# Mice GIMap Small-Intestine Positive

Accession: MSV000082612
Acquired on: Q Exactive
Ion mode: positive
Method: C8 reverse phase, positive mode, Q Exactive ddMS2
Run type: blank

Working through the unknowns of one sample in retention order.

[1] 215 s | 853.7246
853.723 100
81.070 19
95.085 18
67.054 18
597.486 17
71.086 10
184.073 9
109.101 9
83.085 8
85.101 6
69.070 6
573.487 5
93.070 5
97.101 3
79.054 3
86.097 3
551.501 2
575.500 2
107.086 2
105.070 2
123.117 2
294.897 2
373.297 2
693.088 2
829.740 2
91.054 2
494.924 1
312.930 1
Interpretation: Small ions: 123.117 C9H15+, 109.101 C8H13+, 107.086 C8H11+, 105.070 C8H9+, 97.101 C7H13+, 95.085 C7H11+, 93.070 C7H9+, 91.054 C7H7+, 86.097 C5H12N+, 85.101 C6H13+, 83.085 C6H11+, 81.070 C6H9+, 79.054 C6H7+, 71.086 C5H11+, 69.070 C5H9+, 67.054 C5H7+.

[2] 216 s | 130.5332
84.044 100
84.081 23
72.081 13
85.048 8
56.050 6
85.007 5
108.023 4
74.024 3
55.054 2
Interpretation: Unassigned.

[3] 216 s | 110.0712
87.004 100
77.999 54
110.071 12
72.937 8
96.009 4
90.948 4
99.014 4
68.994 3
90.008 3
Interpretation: Ion formula C5H8N3+; adduct and structure open. A better scan would help confirm this. Much of the strong signal is not assigned to this ion.

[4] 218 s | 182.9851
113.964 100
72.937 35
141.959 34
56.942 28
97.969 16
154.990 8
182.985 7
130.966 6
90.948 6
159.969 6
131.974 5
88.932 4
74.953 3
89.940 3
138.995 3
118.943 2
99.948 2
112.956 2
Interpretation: Likely inorganic or metal-containing ion. Confidence 0.80.

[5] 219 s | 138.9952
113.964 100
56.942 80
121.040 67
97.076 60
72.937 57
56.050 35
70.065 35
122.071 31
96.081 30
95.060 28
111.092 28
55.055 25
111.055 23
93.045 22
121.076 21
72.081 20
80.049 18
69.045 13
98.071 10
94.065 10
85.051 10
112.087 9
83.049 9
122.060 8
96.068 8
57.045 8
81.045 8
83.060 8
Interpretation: Not annotated.

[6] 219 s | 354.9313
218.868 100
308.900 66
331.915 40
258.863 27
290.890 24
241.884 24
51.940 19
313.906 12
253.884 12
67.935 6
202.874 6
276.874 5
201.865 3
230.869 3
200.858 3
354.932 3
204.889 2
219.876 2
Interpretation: Likely inorganic or metal-containing ion. Confidence 0.80.

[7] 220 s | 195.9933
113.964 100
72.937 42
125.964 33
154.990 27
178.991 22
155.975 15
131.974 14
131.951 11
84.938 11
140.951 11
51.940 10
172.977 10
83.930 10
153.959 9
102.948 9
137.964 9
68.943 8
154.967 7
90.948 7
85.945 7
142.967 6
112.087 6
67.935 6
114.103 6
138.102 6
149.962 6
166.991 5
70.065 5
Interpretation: Likely inorganic or metal-containing ion. Confidence 0.80.

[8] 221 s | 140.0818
98.071 100 <C4H8N3+>
140.082 72 <precursor>
122.071 51 <C6H8N3+>
116.972 31
99.055 22 <C4H7N2O+>
58.029 18 <C2H4NO+>
57.935 13
57.045 10 <C2H5N2+>
56.050 10 <C3H6N+>
95.060 9 <C5H7N2+>
98.961 9
70.065 8 <C4H8N+>
74.096 8
81.045 6 <C4H5N2+>
97.076 6 <C5H9N2+>
98.096 5
99.091 5
71.060 5 <C3H7N2+>
112.087 5 <C5H10N3+>
82.065 5 <C5H8N+>
123.055 5 <C6H7N2O+>
123.092 4
68.049 4 <C4H6N+>
58.065 4
59.061 4
112.076 4
67.054 3
55.055 3
Interpretation: C6H10N3O+; most likely C6H9N3O as [M+H]+. No structure assigned. Confidence 0.84.
